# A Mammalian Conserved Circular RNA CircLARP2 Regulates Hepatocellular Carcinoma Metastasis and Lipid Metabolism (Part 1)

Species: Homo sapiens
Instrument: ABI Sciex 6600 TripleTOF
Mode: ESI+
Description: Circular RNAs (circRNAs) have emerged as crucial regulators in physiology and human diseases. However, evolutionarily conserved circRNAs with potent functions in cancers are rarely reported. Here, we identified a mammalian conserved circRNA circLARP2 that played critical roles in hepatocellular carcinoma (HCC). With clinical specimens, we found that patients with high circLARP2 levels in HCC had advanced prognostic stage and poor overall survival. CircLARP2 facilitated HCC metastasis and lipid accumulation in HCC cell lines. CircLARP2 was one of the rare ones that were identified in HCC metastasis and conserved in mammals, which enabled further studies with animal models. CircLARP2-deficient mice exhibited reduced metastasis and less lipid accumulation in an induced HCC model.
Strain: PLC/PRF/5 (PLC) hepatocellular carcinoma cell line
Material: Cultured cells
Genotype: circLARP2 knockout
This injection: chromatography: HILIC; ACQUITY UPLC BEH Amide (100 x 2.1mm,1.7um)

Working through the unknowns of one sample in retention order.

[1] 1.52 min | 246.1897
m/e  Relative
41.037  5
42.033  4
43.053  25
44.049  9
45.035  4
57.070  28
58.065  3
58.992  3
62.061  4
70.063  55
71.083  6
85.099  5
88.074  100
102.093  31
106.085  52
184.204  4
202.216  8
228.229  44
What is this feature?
Low-mass fragments fit 102.093 C5H12NO+, 57.070 C4H9+, 43.053 C3H7+. Formula: undetermined. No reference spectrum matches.

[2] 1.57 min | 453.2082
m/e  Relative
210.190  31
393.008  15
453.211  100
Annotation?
Ion formula probably C18H38KO10+. Another ion of the same compound would help confirm this.

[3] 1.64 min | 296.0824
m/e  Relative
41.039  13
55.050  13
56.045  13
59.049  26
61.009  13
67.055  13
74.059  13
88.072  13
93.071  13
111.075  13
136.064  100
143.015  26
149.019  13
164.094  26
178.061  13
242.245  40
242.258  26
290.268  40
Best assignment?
Ion formula probably C11H14N5O3S+. Another ion of the same compound would help confirm this. The spectrum may be mixed.

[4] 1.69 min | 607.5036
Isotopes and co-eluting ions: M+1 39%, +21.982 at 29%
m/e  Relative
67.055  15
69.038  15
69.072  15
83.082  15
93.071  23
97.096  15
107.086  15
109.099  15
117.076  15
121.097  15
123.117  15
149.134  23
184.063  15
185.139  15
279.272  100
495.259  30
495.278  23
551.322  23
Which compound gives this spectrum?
Low-mass fragments fit 107.086 C8H11+, 93.071 C7H9+, 67.055 C5H7+. Formula: undetermined. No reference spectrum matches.

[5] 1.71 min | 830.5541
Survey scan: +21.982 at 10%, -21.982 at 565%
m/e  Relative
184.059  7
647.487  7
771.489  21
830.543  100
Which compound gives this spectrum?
Ion formula probably C42H82NNaO11P+.

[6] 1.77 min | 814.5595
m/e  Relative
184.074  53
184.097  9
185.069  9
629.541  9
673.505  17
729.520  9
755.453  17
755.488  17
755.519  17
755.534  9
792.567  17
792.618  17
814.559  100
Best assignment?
Losses from the precursor: C3H9N to 755.488. Fragments: 755.519 C42H76O9P+, 755.488 C41H72O10P+, 184.097 C9H14NO3+. Ion formula probably C44H81NO10P+. (p = 0.74)

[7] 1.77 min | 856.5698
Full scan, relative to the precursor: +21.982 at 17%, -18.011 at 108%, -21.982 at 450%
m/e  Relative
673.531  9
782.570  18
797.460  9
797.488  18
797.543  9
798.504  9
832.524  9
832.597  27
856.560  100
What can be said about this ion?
Losses from the precursor: C2H2O3 to 782.570. Ion formula probably C44H84NNaO11P+. Another ion of the same compound would help confirm this. (p = 0.67)

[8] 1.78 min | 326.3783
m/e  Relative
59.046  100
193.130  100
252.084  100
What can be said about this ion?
Ion formula probably C22H48N+.

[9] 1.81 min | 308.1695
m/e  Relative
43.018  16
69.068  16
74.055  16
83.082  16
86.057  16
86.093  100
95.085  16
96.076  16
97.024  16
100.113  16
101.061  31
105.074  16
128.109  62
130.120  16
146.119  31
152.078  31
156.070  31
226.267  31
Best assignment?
Losses from the precursor: C6H10O5 to 146.119. Low-mass fragments fit 146.119 C7H16NO2+, 69.068 C5H9+, 43.018 C2H3O+. Formula: undetermined. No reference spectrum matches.

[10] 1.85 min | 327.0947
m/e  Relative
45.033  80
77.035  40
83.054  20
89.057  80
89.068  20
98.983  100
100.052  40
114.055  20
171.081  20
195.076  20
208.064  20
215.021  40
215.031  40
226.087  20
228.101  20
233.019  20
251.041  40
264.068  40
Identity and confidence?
Low-mass fragments fit 114.055 C5H8NO2+, 45.033 C2H5O+. Formula: undetermined. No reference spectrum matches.

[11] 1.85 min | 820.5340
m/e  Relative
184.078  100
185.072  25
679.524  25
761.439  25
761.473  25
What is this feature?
Ion formula probably C42H79NO12P+. The spectrum may be mixed.

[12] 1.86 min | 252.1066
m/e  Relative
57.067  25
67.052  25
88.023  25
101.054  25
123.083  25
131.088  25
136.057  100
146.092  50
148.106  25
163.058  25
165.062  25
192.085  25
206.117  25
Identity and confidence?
Losses from the precursor: C2H4O2 to 192.085. Low-mass fragments fit 148.106 C5H14N3O2+. Formula: undetermined. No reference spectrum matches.

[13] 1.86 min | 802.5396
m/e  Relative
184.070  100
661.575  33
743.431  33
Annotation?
Ion formula probably C46H77NO8P+.

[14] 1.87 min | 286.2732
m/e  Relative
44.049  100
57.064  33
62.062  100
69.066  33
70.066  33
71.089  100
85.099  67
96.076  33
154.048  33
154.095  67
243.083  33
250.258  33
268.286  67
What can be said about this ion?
Fragment formulas: 70.066 C4H8N+, 44.049 C2H6N+. Tentatively Pentadecanoyl Ethanolamide, CCCCCCCCCCCCCCC(=O)NCCO or a related isomer (C17H35NO2, [M+H]+).

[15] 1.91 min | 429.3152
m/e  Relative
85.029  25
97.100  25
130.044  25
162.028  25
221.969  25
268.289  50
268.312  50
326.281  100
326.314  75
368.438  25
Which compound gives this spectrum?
Low-mass fragments fit 97.100 C7H13+, 85.029 C4H5O2+. Formula: undetermined. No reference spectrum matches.
